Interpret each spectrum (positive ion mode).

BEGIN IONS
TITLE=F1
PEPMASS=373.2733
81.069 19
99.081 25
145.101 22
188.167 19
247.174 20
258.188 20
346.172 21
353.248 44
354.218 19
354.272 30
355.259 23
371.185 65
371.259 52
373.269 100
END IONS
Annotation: Low-mass fragments fit 145.101 C11H13+, 99.081 C6H11O+. Retention 4.3 min.

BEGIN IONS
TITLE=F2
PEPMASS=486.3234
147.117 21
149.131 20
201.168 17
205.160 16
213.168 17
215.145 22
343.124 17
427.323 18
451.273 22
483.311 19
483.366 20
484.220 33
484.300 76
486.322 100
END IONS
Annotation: Best ion formula, uncertain: C29H44NO5+. Retention 4.3 min.

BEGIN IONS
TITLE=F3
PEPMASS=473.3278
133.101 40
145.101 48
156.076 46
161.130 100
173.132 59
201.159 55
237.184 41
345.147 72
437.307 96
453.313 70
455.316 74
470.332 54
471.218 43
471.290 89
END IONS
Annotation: Best ion formula, uncertain: C29H45O5+. Much of the strong signal is not assigned to this ion. Retention 4.3 min.

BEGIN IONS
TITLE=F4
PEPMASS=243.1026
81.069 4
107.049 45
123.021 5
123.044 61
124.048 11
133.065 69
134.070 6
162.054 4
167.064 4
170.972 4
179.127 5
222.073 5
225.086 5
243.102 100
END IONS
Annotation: Ion C15H15O3+, likely [M+H]+ of C15H14O3; structure open. This scan alone may not settle the call. Retention 4.4 min.
Annotated peaks: 81.069 = C6H9+; 107.049 = C7H7O+; 123.044 = C7H7O2+; 133.065 = C9H9O+; 243.102 = precursor
Chance of each structure for C15H14O3 [M+H]+: Equol, Oc1ccc(C2COc3cc(O)ccc3C2)cc1: 19%; 2-(2-hydroxyphenyl)-3,4-dihydro-2H-chromen-7-ol, Oc1ccc2c(c1)OC(c1ccccc1O)CC2: 3%; not listed: 78%

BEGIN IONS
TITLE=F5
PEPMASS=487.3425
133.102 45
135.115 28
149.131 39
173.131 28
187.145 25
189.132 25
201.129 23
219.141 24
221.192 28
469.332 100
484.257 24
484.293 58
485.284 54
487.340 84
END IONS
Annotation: Composition C30H47O5+; not identified further. Retention 4.4 min.

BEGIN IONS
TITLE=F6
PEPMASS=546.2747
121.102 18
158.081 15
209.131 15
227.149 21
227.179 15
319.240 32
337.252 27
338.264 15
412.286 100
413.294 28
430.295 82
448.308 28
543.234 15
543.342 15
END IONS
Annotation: Ion C26H44NO9S+, likely [M+H]+ of C26H43NO9S; structure open. Retention 4.4 min.

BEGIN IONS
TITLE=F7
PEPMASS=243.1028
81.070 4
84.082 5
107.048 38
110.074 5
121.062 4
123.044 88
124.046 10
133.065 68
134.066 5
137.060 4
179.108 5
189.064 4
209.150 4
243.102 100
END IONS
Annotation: Ion C15H15O3+, likely [M+H]+ of C15H14O3; structure open. This scan alone may not settle the call. Retention 4.4 min.
Annotated peaks: 81.070 = C6H9+; 123.044 = C7H7O2+; 133.065 = C9H9O+; 137.060 = C8H9O2+; 243.102 = precursor
Chance of each structure for C15H14O3 [M+H]+: Equol, Oc1ccc(C2COc3cc(O)ccc3C2)cc1: 19%; 2-(2-hydroxyphenyl)-3,4-dihydro-2H-chromen-7-ol, Oc1ccc2c(c1)OC(c1ccccc1O)CC2: 3%; not listed: 78%

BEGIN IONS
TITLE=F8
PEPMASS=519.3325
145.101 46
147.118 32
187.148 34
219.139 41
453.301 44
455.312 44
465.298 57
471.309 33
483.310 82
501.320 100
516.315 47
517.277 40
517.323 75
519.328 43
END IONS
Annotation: Composition C30H47O7+; not identified further. Retention 4.4 min.

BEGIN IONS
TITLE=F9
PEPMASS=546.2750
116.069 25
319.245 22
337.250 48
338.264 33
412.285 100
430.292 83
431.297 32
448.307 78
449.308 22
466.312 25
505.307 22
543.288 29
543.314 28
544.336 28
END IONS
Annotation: Ion C26H44NO9S+, likely [M+H]+ of C26H43NO9S; structure open. Retention 4.4 min.

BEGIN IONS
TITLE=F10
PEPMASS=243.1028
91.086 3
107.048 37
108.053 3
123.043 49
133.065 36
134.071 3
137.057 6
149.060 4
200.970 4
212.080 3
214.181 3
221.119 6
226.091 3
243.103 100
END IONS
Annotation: Ion C15H15O3+, likely [M+H]+ of C15H14O3; structure open. This scan alone may not settle the call. Retention 4.4 min.
Annotated peaks: 123.043 = C7H7O2+; 133.065 = C9H9O+; 149.060 = C9H9O2+ (loss of C6H6O); 243.103 = precursor
Chance of each structure for C15H14O3 [M+H]+: Equol, Oc1ccc(C2COc3cc(O)ccc3C2)cc1: 19%; 2-(2-hydroxyphenyl)-3,4-dihydro-2H-chromen-7-ol, Oc1ccc2c(c1)OC(c1ccccc1O)CC2: 3%; not listed: 78%

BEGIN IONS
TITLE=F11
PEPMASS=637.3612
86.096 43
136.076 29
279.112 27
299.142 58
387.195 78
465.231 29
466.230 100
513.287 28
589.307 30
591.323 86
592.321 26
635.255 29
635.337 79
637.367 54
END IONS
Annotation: Low-mass fragments fit 136.076 C8H10NO+, 86.096 C5H12N+. Possible markers: 136.076 (tyrosine immonium), 86.096 (leucine or isoleucine immonium). Retention 4.4 min.

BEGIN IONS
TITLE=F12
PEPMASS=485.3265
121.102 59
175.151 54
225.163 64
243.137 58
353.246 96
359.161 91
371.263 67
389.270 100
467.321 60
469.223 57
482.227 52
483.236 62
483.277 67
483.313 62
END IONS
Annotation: Best ion formula, uncertain: C30H45O5+. Much of the strong signal is not assigned to this ion. Retention 4.5 min.

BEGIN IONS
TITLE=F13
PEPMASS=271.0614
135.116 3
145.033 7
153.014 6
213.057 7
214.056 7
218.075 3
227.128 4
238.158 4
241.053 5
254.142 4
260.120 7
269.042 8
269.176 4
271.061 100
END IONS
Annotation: Best ion formula, uncertain: C15H11O5+. This scan alone may not settle the call. Retention 4.5 min.

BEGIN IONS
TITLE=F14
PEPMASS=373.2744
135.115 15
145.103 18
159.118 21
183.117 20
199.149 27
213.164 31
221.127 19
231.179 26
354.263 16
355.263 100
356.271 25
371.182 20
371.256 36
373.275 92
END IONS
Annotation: Composition C24H37O3+; not identified further. Retention 4.5 min.

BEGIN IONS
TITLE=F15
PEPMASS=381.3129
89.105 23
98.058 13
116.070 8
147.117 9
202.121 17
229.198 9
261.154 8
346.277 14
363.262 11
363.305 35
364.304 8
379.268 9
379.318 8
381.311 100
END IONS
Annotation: Composition C22H41N2O3+; not identified further. This scan alone may not settle the call. Retention 4.5 min.

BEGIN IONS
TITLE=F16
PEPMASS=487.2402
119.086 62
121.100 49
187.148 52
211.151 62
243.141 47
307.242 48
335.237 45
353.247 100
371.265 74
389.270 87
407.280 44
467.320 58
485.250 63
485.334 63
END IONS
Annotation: Low-mass fragments fit 119.086 C9H11+. Retention 4.5 min.

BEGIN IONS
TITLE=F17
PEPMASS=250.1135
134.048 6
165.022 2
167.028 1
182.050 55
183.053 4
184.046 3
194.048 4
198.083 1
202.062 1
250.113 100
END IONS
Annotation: [M+H]+ of C11H15N5S; best candidate, uncertain: N-(3-methylbut-2-enyl)-2-methylsulfanyl-7H-purin-6-amine, CSc1nc(NCC=C(C)C)c2[nH]cnc2n1. This scan alone may not settle the call. Retention 4.5 min.
Annotated peaks: 182.050 = C6H8N5S+ (loss of C5H8); 250.113 = precursor
Chance of each structure for C11H15N5S [M+H]+: N-(3-methylbut-2-enyl)-2-methylsulfanyl-7H-purin-6-amine, CSc1nc(NCC=C(C)C)c2[nH]cnc2n1: 54%; not listed: 46%

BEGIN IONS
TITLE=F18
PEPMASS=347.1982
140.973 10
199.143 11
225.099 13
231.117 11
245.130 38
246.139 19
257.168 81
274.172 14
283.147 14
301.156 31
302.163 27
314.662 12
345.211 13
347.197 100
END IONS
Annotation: Best ion formula, uncertain: C19H27N2O4+. This scan alone may not settle the call. Retention 4.5 min.

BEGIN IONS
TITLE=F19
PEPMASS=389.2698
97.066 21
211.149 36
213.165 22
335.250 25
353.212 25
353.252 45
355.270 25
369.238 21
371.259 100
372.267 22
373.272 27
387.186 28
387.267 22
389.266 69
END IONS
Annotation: Precursor loses H2O to 371.259. Retention 4.5 min.

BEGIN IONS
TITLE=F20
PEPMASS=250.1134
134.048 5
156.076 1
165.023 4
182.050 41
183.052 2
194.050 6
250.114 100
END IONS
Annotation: [M+H]+ of C11H15N5S; best candidate, uncertain: N-(3-methylbut-2-enyl)-2-methylsulfanyl-7H-purin-6-amine, CSc1nc(NCC=C(C)C)c2[nH]cnc2n1. This scan alone may not settle the call. Retention 4.5 min.
Annotated peaks: 165.023 = C6H5N4S+ (loss of C5H11N); 182.050 = C6H8N5S+ (loss of C5H8); 194.050 = C7H8N5S+ (loss of C4H8); 250.114 = precursor
Chance of each structure for C11H15N5S [M+H]+: N-(3-methylbut-2-enyl)-2-methylsulfanyl-7H-purin-6-amine, CSc1nc(NCC=C(C)C)c2[nH]cnc2n1: 54%; not listed: 46%

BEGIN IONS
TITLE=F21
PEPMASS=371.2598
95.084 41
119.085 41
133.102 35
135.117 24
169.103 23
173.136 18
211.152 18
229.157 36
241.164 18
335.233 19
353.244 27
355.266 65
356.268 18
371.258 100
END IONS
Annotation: Composition C24H35O3+; not identified further. Retention 4.5 min.

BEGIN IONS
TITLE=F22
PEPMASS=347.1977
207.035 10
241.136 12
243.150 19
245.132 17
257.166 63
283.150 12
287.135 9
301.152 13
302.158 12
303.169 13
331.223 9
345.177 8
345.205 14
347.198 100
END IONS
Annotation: Ion C19H27N2O4+, likely [M+H]+ of C19H26N2O4; structure open. Retention 4.5 min.

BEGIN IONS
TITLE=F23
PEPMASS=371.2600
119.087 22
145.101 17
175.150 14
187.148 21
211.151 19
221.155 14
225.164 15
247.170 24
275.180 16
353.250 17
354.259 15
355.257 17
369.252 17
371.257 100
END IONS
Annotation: Composition C24H35O3+; not identified further. Retention 4.5 min.

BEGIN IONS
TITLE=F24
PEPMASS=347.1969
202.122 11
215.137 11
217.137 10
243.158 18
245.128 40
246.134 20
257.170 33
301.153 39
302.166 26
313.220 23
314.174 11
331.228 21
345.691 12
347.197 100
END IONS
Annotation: Best ion formula, uncertain: C19H27N2O4+. This scan alone may not settle the call. Retention 4.5 min.

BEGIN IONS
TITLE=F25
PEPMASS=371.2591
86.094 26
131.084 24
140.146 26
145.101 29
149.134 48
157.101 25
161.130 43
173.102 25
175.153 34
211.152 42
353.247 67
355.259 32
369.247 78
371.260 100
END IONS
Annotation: Composition C24H35O3+; not identified further. Much of the strong signal is not assigned to this ion. Retention 4.6 min.

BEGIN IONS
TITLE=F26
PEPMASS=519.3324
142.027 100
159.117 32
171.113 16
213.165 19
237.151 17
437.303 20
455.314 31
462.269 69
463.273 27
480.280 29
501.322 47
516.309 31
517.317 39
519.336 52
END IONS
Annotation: Precursor loses H2O to 501.322, CH2O2 + H2O to 455.314. Low-mass fragments fit 159.117 C12H15+. Retention 4.6 min.

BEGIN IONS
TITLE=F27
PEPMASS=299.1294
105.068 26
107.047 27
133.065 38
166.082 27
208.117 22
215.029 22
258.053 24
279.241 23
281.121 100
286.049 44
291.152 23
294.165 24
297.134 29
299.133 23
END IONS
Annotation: Unknown. Retention 4.6 min.

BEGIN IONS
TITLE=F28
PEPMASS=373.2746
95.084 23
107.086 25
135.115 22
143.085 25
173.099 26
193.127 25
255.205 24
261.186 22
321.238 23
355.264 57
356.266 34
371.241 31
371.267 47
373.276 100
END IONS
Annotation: Precursor loses H2O to 355.264. Low-mass fragments fit 143.085 C11H11+, 107.086 C8H11+. Retention 4.6 min.

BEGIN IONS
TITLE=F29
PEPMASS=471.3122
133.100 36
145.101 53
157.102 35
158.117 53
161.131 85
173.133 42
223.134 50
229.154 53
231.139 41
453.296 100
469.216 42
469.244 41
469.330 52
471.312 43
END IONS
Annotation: Best ion formula, uncertain: C29H43O5+. Retention 4.6 min.

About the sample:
Sample origin: Mus musculus
Mass spectrometer: maXis
Preparation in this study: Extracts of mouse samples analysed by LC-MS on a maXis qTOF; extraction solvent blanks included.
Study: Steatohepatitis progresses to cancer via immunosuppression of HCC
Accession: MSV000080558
